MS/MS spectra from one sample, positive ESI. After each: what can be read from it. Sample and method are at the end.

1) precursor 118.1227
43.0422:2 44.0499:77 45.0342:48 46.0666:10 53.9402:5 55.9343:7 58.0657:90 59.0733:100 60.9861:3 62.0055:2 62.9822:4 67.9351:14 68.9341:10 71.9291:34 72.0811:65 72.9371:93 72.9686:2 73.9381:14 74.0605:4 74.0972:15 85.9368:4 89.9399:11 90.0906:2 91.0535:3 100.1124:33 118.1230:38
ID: Likely N,N-Diethylethanolamine, CCN(CC)CCO (C6H15NO, [M+H]+). Class: Organonitrogen compounds.
Chance of each structure for C6H15NO [M+H]+: N,N-Diethylethanolamine, CCN(CC)CCO: 84%; something else: 16%
Peaks: 44.0499 = C2H6N+ loss of C4H10O; 45.0342 = C2H5O+ loss of C4H11N; 58.0657 = C3H8N+ loss of C3H8O; 72.0811 = C4H10N+ loss of C2H6O; 74.0972 = C4H12N+ loss of C2H4O; 100.1124 = C6H14N+ loss of H2O; 118.1230 = C6H16NO+ precursor

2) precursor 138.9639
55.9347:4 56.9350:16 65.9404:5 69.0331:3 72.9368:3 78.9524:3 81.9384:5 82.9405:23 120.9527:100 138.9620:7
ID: Reads as inorganic or metal-containing ion.

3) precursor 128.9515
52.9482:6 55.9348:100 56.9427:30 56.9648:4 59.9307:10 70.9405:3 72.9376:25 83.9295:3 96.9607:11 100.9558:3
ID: Reads as inorganic or metal-containing ion.

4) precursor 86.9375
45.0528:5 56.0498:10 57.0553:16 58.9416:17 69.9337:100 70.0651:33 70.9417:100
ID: Losses from the precursor: CO to 58.9416.

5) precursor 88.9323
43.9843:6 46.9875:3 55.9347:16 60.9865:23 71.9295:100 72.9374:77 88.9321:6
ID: Reads as inorganic or metal-containing ion.

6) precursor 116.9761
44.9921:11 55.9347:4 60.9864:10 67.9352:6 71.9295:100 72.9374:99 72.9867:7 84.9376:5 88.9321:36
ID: Reads as inorganic or metal-containing ion.

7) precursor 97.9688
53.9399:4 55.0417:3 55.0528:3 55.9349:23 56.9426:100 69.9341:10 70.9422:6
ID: Reads as inorganic or metal-containing ion.

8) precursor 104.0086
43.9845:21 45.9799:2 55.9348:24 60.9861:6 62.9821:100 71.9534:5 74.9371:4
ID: Reads as inorganic or metal-containing ion.

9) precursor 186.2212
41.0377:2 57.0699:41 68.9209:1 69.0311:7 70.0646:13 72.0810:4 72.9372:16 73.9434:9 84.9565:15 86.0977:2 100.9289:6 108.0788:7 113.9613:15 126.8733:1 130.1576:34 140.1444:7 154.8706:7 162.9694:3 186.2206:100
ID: The ion is C12H28N+.

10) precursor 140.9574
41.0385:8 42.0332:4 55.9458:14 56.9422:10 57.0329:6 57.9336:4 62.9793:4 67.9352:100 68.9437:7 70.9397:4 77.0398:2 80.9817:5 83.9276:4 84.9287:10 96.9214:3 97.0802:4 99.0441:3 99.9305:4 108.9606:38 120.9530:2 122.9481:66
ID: Reads as inorganic or metal-containing ion.

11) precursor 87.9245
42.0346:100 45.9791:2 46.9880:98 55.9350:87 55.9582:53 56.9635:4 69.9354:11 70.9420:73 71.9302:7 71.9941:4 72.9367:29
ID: Reads as inorganic or metal-containing ion.

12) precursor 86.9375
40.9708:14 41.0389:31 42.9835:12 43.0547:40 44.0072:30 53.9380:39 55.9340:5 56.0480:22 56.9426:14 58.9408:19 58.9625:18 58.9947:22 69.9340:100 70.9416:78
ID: Unassigned.

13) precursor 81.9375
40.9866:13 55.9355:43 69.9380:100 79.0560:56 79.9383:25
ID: Reads as inorganic or metal-containing ion.

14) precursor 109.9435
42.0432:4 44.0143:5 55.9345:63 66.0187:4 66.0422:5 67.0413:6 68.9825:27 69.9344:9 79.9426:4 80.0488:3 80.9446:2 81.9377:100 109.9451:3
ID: Reads as inorganic or metal-containing ion.

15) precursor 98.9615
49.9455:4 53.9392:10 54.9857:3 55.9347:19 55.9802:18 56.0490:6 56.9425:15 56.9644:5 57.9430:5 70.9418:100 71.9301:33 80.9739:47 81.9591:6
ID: Reads as inorganic or metal-containing ion.

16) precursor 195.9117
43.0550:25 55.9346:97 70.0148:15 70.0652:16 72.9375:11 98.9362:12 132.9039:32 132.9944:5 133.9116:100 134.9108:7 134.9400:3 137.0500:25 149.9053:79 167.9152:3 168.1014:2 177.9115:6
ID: Reads as inorganic or metal-containing ion.

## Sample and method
Species: Homo sapiens
Acquired on: 6545 Q-TOF LC/MS
Study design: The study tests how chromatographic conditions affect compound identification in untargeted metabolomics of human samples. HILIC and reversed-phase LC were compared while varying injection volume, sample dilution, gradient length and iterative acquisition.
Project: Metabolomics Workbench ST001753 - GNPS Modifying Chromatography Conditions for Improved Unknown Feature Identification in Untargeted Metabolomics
Keywords: GNPS
